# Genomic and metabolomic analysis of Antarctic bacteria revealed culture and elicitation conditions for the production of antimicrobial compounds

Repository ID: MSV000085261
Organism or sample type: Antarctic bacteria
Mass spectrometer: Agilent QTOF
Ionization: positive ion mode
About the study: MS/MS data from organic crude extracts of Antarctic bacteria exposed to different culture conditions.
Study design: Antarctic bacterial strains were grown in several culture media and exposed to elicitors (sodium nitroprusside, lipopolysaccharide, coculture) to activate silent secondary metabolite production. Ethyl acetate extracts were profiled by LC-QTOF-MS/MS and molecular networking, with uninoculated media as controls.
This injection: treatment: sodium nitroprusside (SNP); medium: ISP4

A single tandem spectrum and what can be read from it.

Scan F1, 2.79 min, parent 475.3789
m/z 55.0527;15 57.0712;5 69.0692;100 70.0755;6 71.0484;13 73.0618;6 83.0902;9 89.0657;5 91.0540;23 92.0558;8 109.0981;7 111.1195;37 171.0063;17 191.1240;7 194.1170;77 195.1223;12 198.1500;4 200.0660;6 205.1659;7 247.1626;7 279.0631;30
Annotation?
Fragments with one fitting formula: 69.0692 C5H9+, 55.0527 C4H7+.
